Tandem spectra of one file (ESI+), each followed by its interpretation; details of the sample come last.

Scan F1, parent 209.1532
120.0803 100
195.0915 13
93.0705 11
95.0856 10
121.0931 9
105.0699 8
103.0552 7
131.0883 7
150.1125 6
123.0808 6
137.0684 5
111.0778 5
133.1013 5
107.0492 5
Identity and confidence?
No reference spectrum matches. Formula: undetermined. Small ions: 123.0808 C8H11O+, 105.0699 C8H9+, 95.0856 C7H11+. Elutes at 3.4 min.

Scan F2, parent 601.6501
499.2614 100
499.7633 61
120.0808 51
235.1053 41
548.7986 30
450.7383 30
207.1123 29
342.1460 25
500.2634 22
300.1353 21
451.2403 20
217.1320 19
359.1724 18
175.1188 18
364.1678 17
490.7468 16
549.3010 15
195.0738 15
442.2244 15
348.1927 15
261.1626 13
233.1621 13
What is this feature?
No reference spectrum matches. Formula: undetermined. Small ions: 120.0808 C8H10N+. Often a marker: 120.0808 (phenylalanine immonium); isomers are possible. Elutes at 4.3 min.

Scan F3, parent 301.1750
158.1180 100 C8H16NO2+ loss of C6H9NO3
116.0716 56
86.0971 31 C5H12N+
102.0546 8 C4H8NO2+ loss of C10H17NO3
158.0799 7 C7H12NO3+ loss of C7H13NO2
70.0629 5
93.0706 5 C7H9+
283.1413 5
237.1402 5
159.1144 5
107.0484 4 C7H7O+ loss of C7H18N2O4
120.0743 4
Annotation?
Best ion formula, uncertain: C14H25N2O5+. This spectrum alone may not be enough to confirm it. Elutes at 3.7 min.

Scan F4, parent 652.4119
133.0859 100 C6H13O3+ (*CCOCCOCCO)
89.0599 61 C4H9O2+ (*CCOCCO)
326.2067 53 C18H30O5+•
635.3857 41 C28H59O15+ loss of NH3
177.1119 40 C8H17O4+ (*CCOCCOCCOCCO)
207.0631 29
229.1533 18
652.4157 15 C28H62NO15+ (precursor)
285.0727 15
134.0903 12
221.1403 11 C13H19NO2+•
347.0807 9 C10H19O13+
175.0926 8
265.1652 8
327.2134 8
650.2692 8
309.1943 7
181.0506 7
650.3086 7
636.3901 7
87.0430 7 C4H7O2+
177.0536 7 C10H9O3+
Best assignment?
[M+NH4]+ of C28H58O15, probably HO-PEG14-OH, OCCOCCOCCOCCOCCOCCOCCOCCOCCOCCOCCOCCOCCOCCO. Elutes at 4.0 min.
Ranked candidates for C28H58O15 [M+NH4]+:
HO-PEG14-OH, OCCOCCOCCOCCOCCOCCOCCOCCOCCOCCOCCOCCOCCOCCO: 80%
none of these: 20%

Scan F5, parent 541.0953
293.0420 100 C15H10NaO5+
541.0938 40 C24H22NaO13+ (precursor)
271.0594 37 C15H11O5+
294.0438 18
363.0373 13
455.0940 12 C21H20NaO10+ loss of C3H2O3
497.1073 9
272.0624 8
345.0286 8
Identity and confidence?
Likely Malonylgenistin, O=C(O)CC(=O)OCC1OC(Oc2cc(O)c3c(=O)c(-c4ccc(O)cc4)coc3c2)C(O)C(O)C1O or a close isomer (C24H22O13, [M+Na]+). Elutes at 4.2 min.
Ranked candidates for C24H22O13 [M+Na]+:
Malonylgenistin, O=C(O)CC(=O)OCC1OC(Oc2cc(O)c3c(=O)c(-c4ccc(O)cc4)coc3c2)C(O)C(O)C1O: 23%
O=C(O)CC(=O)OCC1OC(Oc2cc(O)c3c(=O)cc(-c4ccc(O)cc4)oc3c2)C(O)C(O)C1O: 16%
none of these: 61%

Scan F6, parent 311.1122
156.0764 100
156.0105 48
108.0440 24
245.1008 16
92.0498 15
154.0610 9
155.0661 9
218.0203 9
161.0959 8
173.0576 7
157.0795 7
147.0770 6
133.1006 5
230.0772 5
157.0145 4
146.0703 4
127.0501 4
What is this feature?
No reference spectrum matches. Formula: undetermined. Small ions: 156.0764 C6H10N3O2+, 154.0610 C6H8N3O2+, 108.0440 C6H6NO+, 92.0498 C6H6N+. Elutes at 4.3 min.

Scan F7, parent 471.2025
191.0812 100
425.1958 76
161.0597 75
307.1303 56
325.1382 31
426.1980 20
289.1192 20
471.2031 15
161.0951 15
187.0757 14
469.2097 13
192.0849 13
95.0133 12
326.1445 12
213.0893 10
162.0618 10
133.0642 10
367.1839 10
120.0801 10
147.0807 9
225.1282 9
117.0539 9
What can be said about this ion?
Best ion formula, uncertain: C26H31O8+. Elutes at 3.7 min.

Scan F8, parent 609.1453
177.0546 100 C10H9O3+
207.0641 28 C11H11O4+
181.0491 21 C9H9O4+
145.0282 18 C9H5O2+
178.0589 15
175.0371 10
219.1004 8 C13H15O3+
606.3086 8
271.0636 6
208.0691 5
255.0647 5 C15H11O4+
607.3060 4
What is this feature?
Best ion formula, uncertain: C27H29O16+. Elutes at 4.0 min.

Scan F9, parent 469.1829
191.0808 100 C10H11N2O2+
307.1286 72 C15H19N2O5+ loss of C6H10O5
325.1402 54
289.1185 19 C15H17N2O4+ loss of C6H12O6
326.1430 12
175.0838 12
192.0842 12
308.1302 10
433.1584 7 C21H25N2O8+ loss of 2 H2O
397.1373 6 C21H21N2O6+ loss of H8O4
415.1447 5
451.1707 5 C21H27N2O9+ loss of H2O
389.1747 5
127.0387 4 C6H7O3+
81.0341 4 C5H5O+
331.1260 4
271.1131 4 C8H19N2O8+ loss of C13H10O2
What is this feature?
Best ion formula, uncertain: C21H29N2O10+. Elutes at 3.8 min.

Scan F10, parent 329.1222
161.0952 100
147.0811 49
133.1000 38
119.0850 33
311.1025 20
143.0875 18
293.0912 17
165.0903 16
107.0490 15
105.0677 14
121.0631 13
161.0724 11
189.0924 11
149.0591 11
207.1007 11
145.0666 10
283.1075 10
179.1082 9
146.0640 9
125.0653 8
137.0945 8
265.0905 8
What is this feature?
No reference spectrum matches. Formula: undetermined. Mass differences fit C6H12O6 to 149.0591. Small ions: 119.0850 C9H11+, 107.0490 C7H7O+. Elutes at 4.3 min.

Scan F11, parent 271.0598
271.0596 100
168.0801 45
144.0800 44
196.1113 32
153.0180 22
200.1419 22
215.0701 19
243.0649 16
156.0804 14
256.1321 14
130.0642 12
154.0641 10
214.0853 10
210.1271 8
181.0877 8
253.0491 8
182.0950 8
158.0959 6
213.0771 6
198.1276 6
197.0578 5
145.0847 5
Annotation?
Composition C15H11O5+; not identified further. Some main peaks are unassigned, so the spectrum may be mixed. Elutes at 3.9 min.

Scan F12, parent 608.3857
133.0855 100 C6H13O3+ (*CCOCCOCCO)
177.1118 47 C8H17O4+ (*CCOCCOCCOCCO)
89.0597 40 C4H9O2+ (*CCOCCO)
591.3587 22 C26H55O14+ loss of NH3
137.0587 13 C8H9O2+
177.0549 12 C10H9O3+
271.0610 10
608.3812 10 C26H58NO14+ (precursor)
263.1011 9
592.3593 8
452.2208 8
134.0907 8
221.1373 8 C10H21O5+ (*CCOCCOCCOCCOCCO)
235.1117 7 C17H15O+
606.2258 6
605.2529 6
175.0963 6 C8H15O4+
87.0435 5 C4H7O2+
143.0697 5 C7H11O3+
207.0622 5
255.0640 5 C15H11O4+
181.0497 5 C9H9O4+
What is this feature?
[M+NH4]+ of C26H54O14, probably HO-PEG13-OH, OCCOCCOCCOCCOCCOCCOCCOCCOCCOCCOCCOCCOCCO. Likely class: Organooxygen compounds. Elutes at 3.9 min.
Ranked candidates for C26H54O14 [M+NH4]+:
HO-PEG13-OH, OCCOCCOCCOCCOCCOCCOCCOCCOCCOCCOCCOCCOCCO: 79%
none of these: 21%

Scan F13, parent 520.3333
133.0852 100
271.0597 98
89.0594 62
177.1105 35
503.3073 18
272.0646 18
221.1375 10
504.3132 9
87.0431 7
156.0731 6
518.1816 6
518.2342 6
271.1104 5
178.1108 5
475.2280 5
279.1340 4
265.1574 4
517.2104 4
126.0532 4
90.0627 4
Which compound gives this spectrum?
[M+NH4]+ of C22H46O12, probably undecaethylene glycol, OCCOCCOCCOCCOCCOCCOCCOCCOCCOCCOCCO. Elutes at 3.7 min.

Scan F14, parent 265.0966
265.0966 100 C16H13N2O2+ (precursor)
206.0833 87 C14H10N2+•
247.0860 38 C16H11N2O+ loss of H2O
207.0891 26
219.0912 20 C15H11N2+ loss of CH2O2
185.0706 11 C11H9N2O+ loss of C5H4O
248.0911 8
235.0864 7 C15H11N2O+ loss of CH2O
167.0601 7 C11H7N2+ (*c1nccc2c1[nH]c1ccccc12)
220.0948 4
What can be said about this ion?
[M+H]+ of C16H12N2O2, probably Perlolyrine, OCc1ccc(-c2nccc3c2[nH]c2ccccc23)o1. Elutes at 3.9 min.
Ranked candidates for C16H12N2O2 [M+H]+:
Perlolyrine, OCc1ccc(-c2nccc3c2[nH]c2ccccc23)o1: 74%
none of these: 26%

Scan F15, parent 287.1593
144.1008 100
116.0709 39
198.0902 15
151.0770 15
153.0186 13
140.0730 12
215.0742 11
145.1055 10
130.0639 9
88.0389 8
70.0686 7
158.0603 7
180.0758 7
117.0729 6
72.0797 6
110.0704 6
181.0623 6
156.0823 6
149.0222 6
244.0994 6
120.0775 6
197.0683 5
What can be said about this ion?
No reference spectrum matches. Formula: undetermined. Small ions: 116.0709 C5H10NO2+, 110.0704 C5H8N3+, 88.0389 C3H6NO2+. Elutes at 3.3 min.

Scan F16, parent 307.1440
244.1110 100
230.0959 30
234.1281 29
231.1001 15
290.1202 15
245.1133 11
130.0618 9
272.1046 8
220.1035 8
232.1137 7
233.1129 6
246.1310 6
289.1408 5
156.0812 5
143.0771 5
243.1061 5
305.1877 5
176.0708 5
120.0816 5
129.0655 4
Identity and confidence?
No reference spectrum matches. Formula candidates: C19H19N2O2+ (38% of fragment height). If right, neutral C19H18N2O2, [M+H]+. If C19H19N2O2+: assigned ions: 244.1110 C18H14N+, 234.1281 C17H16N+, 230.0959 C17H12N+, 176.0708 C10H10NO2+, 156.0812 C11H10N+, 129.0655 C5H9N2O2+. Elutes at 4.3 min.

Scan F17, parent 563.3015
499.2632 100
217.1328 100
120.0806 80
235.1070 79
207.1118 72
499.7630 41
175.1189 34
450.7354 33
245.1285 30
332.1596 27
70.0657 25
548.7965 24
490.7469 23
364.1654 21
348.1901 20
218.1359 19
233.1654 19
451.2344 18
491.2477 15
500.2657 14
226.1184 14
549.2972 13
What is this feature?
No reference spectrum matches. Formula: undetermined. Small ions: 120.0806 C8H10N+. Often a marker: 120.0806 (phenylalanine immonium); isomers are possible. Elutes at 4.1 min.

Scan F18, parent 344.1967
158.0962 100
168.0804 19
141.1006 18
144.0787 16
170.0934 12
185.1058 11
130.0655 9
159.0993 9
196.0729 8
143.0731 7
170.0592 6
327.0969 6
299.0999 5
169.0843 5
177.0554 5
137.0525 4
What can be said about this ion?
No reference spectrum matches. Formula candidates: C19H26N3O3+ (50% of fragment height). If right, neutral C19H25N3O3, [M+H]+. If C19H26N3O3+: assigned ions: 170.0592 C11H8NO+, 168.0804 C12H10N+, 158.0962 C11H12N+, 130.0655 C9H8N+. Elutes at 4.0 min.

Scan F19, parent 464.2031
303.1331 100 C16H19N2O4+ loss of C6H11NO4
285.1218 77 C16H17N2O3+ loss of C6H13NO5
258.1117 50 C15H16NO3+
240.1005 49 C15H14NO2+
276.1219 47 C15H18NO4+ loss of C7H12N2O4
171.0762 38 C7H11N2O3+
144.0799 36 C10H10N+
210.0910 28 C14H12NO+
170.0609 28
315.1200 25 C16H17N3O4+•
156.0789 23
114.0549 22 C5H8NO2+
464.2066 22
130.0666 21
286.1242 19
302.1480 15 C16H20N3O3+ loss of C6H10O5
429.1678 15
428.1844 15
159.0915 14 C10H11N2+
277.1254 14
304.1366 13
321.1412 13
Identity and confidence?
C22H30N3O8+; most likely C22H29N3O8 as [M+H]+. No structure assigned. Elutes at 3.3 min.
Ranked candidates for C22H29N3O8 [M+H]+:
O=C(CNC(Cc1c[nH]c2ccccc12)C(=O)N1CCCC1C(=O)O)C(O)C(O)C(O)CO (in silico): 8%
NC(Cc1cn(C2OC(CO)C(O)C(O)C2O)c2ccccc12)C(=O)N1CCCC1C(=O)O (in silico): 3%
none of these: 89%

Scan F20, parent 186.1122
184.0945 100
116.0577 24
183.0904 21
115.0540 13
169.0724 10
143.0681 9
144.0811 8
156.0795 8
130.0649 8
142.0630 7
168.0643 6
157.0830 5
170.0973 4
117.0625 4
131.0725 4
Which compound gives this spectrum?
Composition C9H16NO3+; not identified further. This ion alone may not settle the call. Some main peaks are unassigned, so the spectrum may be mixed. Elutes at 3.4 min.

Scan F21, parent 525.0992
255.0642 100 C15H11O4+
481.1111 99 C23H22NaO10+ loss of CO2
277.0467 97 C15H10NaO4+
525.1025 48 C24H22NaO12+ (precursor)
482.1123 26
256.0705 24 C13H13NaO4+•
439.0986 16 C21H20NaO9+ loss of C3H2O3
278.0504 16
329.0348 15
455.0635 12
237.0274 9
383.0465 7
219.0982 7
523.2429 7
440.1022 6
219.0164 6
239.1384 5
456.0707 5
522.2390 5
365.0312 5
483.1122 4
311.0237 4 C9H11O12+
What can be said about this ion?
Likely Malonyldaidzin, O=C(O)CC(=O)OCC1OC(Oc2ccc3c(=O)c(-c4ccc(O)cc4)coc3c2)C(O)C(O)C1O or a close isomer (C24H22O12, [M+Na]+). Elutes at 3.9 min.
Ranked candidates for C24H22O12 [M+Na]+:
Malonyldaidzin, O=C(O)CC(=O)OCC1OC(Oc2ccc3c(=O)c(-c4ccc(O)cc4)coc3c2)C(O)C(O)C1O: 42%
O=C(O)CC(=O)OCC1OC(Oc2cc(O)c3c(=O)c(-c4ccccc4)coc3c2)C(O)C(O)C1O: 7%
none of these: 51%

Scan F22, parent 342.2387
229.1542 100 C11H21N2O3+ loss of C6H11NO
116.0696 27 C5H10NO2+
70.0663 18
230.1585 18
86.0971 16 C5H12N+
183.1480 16 C10H19N2O+ loss of C7H13NO3
156.0807 15 C11H10N+ loss of C6H22N2O4
197.1257 12
192.1017 10
211.1458 9
151.0398 8
144.0812 7 C10H10N+ loss of C7H22N2O4
204.0655 6
153.0571 6
198.1364 6
230.1364 6
174.0941 6
243.1756 6
183.0875 5
129.0676 5
255.0649 5
181.0470 5
What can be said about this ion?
Likely diprotin A, CCC(C)C(N)C(=O)N1CCCC1C(=O)NC(C(=O)O)C(C)CC or a close isomer (C17H31N3O4, [M+H]+). Elutes at 3.5 min.
Ranked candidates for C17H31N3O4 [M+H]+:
diprotin A, CCC(C)C(N)C(=O)N1CCCC1C(=O)NC(C(=O)O)C(C)CC: 23%
Leu-Pro-Ile, CCC(C)C(NC(=O)C1CCCN1C(=O)C(N)CC(C)C)C(=O)O: 6%
Ile-Pro-Leu, CCC(C)C(N)C(=O)N1CCCC1C(=O)NC(CC(C)C)C(=O)O: 5%
Ile-Ile-Pro, CCC(C)C(N)C(=O)NC(C(=O)N1CCCC1C(=O)O)C(C)CC: 3%
none of these: 63%

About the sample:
Source given for the study: food metagenome
Acquired on: maXis
Preparation in this study: C18 reversed-phase UHPLC on a Bruker maXis Impact, positive polarity LC-MS/MS.
Sample: method: maXis Impact C18 RP-UHPLC positive mode; setting: food; material: extra firm tofu, fried with multiple ingredients
Dataset: GFOP CMI workshop test data
